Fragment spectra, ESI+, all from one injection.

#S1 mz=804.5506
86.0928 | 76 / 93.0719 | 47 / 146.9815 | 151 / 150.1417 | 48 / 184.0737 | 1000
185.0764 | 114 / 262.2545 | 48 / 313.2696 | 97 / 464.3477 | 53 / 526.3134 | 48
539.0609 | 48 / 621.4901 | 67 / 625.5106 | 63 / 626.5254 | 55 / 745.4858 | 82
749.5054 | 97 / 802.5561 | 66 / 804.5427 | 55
Likely the lipid PC 38:7 (C46H78NO8P, [M+H]+). Confidence 0.89. Eluted at 9.2 min.
Peak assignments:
m/z 262.2545 C18H32N+
m/z 464.3477 C24H51NO5P+

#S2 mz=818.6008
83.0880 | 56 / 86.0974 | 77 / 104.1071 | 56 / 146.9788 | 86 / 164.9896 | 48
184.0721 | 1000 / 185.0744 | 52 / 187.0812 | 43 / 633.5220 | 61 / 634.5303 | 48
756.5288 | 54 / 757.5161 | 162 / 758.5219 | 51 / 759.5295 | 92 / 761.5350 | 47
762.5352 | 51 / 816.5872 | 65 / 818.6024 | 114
A weak lead: PC O-40:7, C48H84NO7P, [M+H]+. A better scan would help confirm this. Confidence 0.59. Eluted at 9.5 min.
Peak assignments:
m/z 86.0974 C5H12N+
m/z 104.1071 C5H14NO+
m/z 756.5288 C45H75NO6P+ (loss of C3H10O)
m/z 759.5295 C45H76O7P+ (loss of C3H9N)
m/z 818.6024 C48H85NO7P+ (precursor)

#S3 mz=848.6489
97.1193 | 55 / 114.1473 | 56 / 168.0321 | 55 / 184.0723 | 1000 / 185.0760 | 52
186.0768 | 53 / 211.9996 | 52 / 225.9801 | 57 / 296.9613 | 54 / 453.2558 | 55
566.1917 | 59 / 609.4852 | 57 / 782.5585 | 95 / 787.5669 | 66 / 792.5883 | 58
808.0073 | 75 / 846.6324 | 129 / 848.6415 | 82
A weak lead: PC O-42:6, C50H90NO7P, [M+H]+. A better scan would help confirm this. Confidence 0.69. Eluted at 9.5 min.
Peak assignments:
m/z 792.5883 C46H83NO7P+ (loss of C4H8)

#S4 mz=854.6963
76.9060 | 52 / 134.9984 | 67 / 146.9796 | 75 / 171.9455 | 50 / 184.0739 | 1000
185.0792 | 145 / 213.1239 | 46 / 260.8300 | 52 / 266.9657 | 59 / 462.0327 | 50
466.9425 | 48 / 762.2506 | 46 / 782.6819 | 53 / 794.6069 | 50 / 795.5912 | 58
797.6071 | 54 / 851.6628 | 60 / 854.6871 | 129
Best ion formula, uncertain: C50H97NO7P+. Confidence 0.65. Eluted at 9.1 min.
Peak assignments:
m/z 213.1239 C8H22O4P+

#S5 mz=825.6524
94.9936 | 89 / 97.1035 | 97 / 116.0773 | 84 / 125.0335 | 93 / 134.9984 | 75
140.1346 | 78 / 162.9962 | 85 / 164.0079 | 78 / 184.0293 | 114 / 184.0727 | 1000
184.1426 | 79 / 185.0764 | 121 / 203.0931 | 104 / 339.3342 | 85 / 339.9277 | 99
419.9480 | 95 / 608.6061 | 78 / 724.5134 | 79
A weak lead: PC O-40:4, C48H90NO7P, [M+H]+. The selected precursor is its M+1 isotope peak. Confidence 0.62. Eluted at 8.1 min.

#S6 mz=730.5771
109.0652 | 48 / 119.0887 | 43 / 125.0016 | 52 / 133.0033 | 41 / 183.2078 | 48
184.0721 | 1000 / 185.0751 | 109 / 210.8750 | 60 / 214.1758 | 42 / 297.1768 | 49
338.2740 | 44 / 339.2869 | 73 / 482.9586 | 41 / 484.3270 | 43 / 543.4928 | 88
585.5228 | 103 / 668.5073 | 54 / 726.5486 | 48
Best ion formula, uncertain: C41H81NO7P+. Confidence 0.57. Eluted at 8.1 min.
Peak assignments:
m/z 109.0652 C7H9O+
m/z 339.2869 C21H39O3+
m/z 543.4928 C33H68O3P+ (loss of C8H13NO4)
m/z 585.5228 C39H69O3+ (loss of C2H12NO4P)

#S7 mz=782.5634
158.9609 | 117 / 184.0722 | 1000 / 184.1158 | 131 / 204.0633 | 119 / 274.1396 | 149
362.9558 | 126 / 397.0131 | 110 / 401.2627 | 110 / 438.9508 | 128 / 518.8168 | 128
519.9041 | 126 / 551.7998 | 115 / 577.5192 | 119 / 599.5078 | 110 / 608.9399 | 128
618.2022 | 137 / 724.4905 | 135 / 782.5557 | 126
A weak lead: PC 36:4, C44H80NO8P, [M+H]+. A better scan would help confirm this. Confidence 0.65. Eluted at 6.7 min.
Peak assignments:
m/z 204.0633 C4H15NO6P+
m/z 274.1396 C9H25NO6P+
m/z 577.5192 C37H69O4+
m/z 724.4905 C40H71NO8P+ (loss of C4H10)

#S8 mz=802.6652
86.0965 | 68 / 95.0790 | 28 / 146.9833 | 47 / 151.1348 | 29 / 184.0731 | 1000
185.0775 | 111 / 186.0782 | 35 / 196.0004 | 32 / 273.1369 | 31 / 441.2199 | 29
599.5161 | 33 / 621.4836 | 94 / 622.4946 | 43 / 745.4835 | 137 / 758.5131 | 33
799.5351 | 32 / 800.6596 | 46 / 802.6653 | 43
C46H93NO7P+; most likely C46H92NO7P as [M+H]+. No structure assigned. Likely class: Glycerophospholipids. Confidence 0.74. Eluted at 9.1 min.
Peak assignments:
m/z 86.0965 C5H12N+
m/z 146.9833 C4H4O4P+
m/z 621.4836 C34H70O7P+ (loss of C12H23N)

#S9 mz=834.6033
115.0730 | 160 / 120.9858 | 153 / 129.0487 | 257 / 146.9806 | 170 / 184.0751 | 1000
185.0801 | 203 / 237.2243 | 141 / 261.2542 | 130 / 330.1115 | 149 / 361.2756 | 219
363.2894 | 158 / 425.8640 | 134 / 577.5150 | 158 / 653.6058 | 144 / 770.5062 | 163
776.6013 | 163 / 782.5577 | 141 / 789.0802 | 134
A weak lead: PC 40:5;O, C48H86NO9P, [M+H-H2O]+. A better scan would help confirm this. Confidence 0.68. Eluted at 8.9 min.
Peak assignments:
m/z 361.2756 C23H37O3+
m/z 363.2894 C23H39O3+
m/z 577.5150 C37H69O4+
m/z 653.6058 C41H81O5+ (loss of C7H4NO3P)
m/z 782.5577 C48H79O6P+•

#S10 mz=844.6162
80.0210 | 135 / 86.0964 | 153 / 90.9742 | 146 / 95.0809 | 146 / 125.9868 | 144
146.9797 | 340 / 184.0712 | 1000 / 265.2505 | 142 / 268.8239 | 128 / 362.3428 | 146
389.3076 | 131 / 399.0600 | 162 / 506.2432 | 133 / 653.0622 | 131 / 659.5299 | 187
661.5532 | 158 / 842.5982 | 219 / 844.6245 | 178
Best ion formula, uncertain: C48H88NNaO7P+. Likely class: Glycerophospholipids. Another ion of the same compound would help confirm this. Confidence 0.87. Eluted at 9.2 min.
Peak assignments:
m/z 86.0964 C5H12N+
m/z 265.2505 C16H34NaO+
m/z 362.3428 C24H44NO+
m/z 506.2432 C25H40NaO7P+•
m/z 844.6245 C48H88NNaO7P+ (precursor)

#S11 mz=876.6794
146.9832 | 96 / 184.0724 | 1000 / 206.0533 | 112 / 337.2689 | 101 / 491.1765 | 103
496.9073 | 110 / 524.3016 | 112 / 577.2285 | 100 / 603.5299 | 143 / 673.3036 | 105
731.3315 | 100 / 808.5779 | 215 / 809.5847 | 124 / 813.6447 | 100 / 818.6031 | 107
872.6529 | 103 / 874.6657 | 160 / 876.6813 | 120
A weak lead: PC O-44:6, C52H94NO7P, [M+H]+. Confidence 0.57. Eluted at 9.5 min.
Peak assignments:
m/z 146.9832 C4H4O4P+
m/z 818.6031 C48H85NO7P+ (loss of C4H10)
m/z 876.6813 C52H95NO7P+ (precursor)

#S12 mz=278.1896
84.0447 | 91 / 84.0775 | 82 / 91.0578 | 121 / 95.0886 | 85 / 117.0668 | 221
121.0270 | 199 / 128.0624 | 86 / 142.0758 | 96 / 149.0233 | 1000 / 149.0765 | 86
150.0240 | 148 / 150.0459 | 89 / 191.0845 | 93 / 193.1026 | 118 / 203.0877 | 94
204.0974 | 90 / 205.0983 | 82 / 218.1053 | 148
Best ion formula, uncertain: C20H24N+. Some main peaks are unassigned, so the spectrum may be mixed. Eluted at 7.3 min.

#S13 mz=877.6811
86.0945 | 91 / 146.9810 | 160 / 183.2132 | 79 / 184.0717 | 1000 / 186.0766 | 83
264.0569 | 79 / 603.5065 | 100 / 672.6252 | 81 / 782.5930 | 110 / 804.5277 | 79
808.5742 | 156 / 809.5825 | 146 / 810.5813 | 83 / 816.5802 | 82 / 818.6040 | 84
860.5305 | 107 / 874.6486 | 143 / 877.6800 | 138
A weak lead: SM 46:6;O3, C51H93N2O7P, [M+H]+. Confidence 0.57. Eluted at 9.4 min.
Peak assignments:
m/z 818.6040 C48H85NO7P+ (loss of C3H9N)
m/z 877.6800 C51H94N2O7P+ (precursor)

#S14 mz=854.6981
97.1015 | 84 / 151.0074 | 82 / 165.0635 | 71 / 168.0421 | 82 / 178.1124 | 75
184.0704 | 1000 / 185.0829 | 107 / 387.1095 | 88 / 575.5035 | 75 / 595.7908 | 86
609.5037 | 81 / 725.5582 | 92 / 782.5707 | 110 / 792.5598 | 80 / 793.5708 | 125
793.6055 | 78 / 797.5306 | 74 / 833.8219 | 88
Best ion formula, uncertain: C50H97NO7P+. Eluted at 8.2 min.

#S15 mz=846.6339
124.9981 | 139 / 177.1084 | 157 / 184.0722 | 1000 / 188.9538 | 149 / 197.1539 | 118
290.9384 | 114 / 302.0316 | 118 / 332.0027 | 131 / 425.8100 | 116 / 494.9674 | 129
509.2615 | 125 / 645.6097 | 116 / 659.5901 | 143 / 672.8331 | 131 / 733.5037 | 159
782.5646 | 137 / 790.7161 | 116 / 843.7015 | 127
Best ion formula, uncertain: C48H90NNaO7P+. Another ion of the same compound would help confirm this. Eluted at 8.3 min.

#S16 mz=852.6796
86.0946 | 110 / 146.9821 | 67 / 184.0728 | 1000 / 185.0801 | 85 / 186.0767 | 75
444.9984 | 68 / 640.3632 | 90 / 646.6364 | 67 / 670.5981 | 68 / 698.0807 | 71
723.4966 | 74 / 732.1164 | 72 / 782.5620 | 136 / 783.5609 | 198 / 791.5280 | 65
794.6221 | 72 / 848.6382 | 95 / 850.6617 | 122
C50H95NO7P+; most likely C50H94NO7P as [M+H]+. No structure assigned. Likely class: Glycerophospholipids. Confidence 0.74. Eluted at 8.7 min.
Peak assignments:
m/z 185.0801 C9H13O4+

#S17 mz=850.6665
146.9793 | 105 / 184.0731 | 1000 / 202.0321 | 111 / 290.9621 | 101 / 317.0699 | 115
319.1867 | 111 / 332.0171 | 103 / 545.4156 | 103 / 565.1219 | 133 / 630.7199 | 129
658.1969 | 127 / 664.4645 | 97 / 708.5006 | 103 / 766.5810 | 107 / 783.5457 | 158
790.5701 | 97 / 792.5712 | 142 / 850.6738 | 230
Best ion formula, uncertain: C48H94NNaO7P+. Another ion of the same compound would help confirm this. Eluted at 8.2 min.

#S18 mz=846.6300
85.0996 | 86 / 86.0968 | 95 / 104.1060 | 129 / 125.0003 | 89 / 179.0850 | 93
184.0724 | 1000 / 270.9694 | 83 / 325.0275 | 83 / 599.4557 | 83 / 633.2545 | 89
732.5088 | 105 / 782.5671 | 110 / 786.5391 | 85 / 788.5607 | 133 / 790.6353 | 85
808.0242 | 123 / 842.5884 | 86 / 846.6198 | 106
Best ion formula, uncertain: C48H90NNaO7P+. Another ion of the same compound would help confirm this. Confidence 0.65. Eluted at 9.0 min.
Peak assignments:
m/z 86.0968 C5H12N+
m/z 104.1060 C5H14NO+
m/z 179.0850 C14H11+
m/z 599.4557 C36H65NaO3P+
m/z 732.5088 C41H74NaO7P+•
m/z 788.5607 C44H80NNaO7P+ (loss of C4H10)

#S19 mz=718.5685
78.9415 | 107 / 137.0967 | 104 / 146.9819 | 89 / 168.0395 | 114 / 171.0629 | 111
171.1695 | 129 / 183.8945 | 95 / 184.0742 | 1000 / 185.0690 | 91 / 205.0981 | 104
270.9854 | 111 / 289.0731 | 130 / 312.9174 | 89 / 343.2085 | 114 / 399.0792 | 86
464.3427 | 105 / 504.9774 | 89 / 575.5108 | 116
C40H81NO7P+; most likely C40H80NO7P as [M+H]+. No structure assigned. Likely class: Glycerophospholipids. A better scan would help confirm this. Confidence 0.80. Eluted at 8.3 min.
Peak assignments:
m/z 137.0967 C9H13O+
m/z 205.0981 C9H18O3P+

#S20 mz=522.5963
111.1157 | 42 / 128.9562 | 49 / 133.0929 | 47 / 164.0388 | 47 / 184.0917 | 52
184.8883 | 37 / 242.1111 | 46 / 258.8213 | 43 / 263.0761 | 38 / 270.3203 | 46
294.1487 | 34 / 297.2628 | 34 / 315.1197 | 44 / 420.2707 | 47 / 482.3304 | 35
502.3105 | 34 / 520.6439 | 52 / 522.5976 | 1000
Best ion formula, uncertain: C36H76N+. Eluted at 9.1 min.

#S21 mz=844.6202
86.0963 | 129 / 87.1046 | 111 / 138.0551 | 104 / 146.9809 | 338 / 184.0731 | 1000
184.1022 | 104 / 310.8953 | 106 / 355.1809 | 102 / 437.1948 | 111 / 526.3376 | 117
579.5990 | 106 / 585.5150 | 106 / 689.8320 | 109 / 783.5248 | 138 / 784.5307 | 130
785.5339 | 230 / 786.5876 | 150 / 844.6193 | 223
Best ion formula, uncertain: C48H88NNaO7P+. Likely class: Glycerophospholipids. Another ion of the same compound would help confirm this. Confidence 0.87. Eluted at 9.5 min.
Peak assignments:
m/z 86.0963 C5H12N+
m/z 138.0551 C7H8NO2+
m/z 146.9809 C2H5NaO4P+
m/z 844.6193 C48H88NNaO7P+ (precursor)

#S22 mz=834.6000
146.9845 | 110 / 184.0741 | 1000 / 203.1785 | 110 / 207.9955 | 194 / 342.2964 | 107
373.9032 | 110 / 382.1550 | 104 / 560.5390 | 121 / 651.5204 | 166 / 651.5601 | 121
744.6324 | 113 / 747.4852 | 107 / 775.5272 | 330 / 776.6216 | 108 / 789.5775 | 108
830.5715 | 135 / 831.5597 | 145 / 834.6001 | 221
Likely the lipid PC 40:6 (C48H84NO8P, [M+H]+). Confidence 0.74. Eluted at 9.5 min.
Peak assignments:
m/z 146.9845 C4H4O4P+
m/z 203.1785 C15H23+
m/z 382.1550 C22H25NO3P+
m/z 560.5390 C37H70NO2+
m/z 775.5272 C45H76O8P+ (loss of C3H9N)
m/z 789.5775 C47H82O7P+ (loss of CH3NO)
m/z 834.6001 C48H85NO8P+ (precursor)

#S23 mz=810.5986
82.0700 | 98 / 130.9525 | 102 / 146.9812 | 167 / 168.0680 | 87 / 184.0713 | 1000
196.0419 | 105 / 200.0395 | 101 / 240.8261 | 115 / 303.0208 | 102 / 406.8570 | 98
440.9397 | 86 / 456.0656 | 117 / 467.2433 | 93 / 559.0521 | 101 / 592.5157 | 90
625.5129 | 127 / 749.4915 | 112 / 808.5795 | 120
The ion is C46H85NO8P+. A better scan would help confirm this. Eluted at 7.3 min.

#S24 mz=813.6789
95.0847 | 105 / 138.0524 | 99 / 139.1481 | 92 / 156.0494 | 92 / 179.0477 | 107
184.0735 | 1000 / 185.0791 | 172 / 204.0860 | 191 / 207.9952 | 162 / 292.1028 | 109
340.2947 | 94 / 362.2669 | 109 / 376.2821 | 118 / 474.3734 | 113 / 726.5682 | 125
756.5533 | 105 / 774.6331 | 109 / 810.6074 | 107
Best ion formula, uncertain: C47H94N2O6P+. A better scan would help confirm this. Confidence 0.68. Eluted at 7.8 min.
Peak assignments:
m/z 95.0847 C7H11+
m/z 139.1481 C10H19+
m/z 179.0477 C6H12O4P+
m/z 362.2669 C22H36NO3+
m/z 474.3734 C26H53NO4P+

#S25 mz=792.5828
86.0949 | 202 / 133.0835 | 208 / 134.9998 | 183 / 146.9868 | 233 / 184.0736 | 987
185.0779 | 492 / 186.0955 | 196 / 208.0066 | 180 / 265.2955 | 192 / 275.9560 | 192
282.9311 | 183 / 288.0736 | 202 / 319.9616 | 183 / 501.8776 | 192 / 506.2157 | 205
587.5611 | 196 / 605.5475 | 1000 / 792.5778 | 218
Best ion formula, uncertain: C46H83NO7P+. A better scan would help confirm this. Eluted at 7.6 min.

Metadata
MS platform: maXis
Study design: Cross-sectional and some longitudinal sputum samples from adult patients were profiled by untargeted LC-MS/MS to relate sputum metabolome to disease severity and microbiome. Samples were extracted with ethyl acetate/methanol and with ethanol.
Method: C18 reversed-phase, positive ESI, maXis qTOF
Run type: pooled QC
Title: Cross Sectional CF Sputum Samples
Keywords: cystic fibrosis, sputum
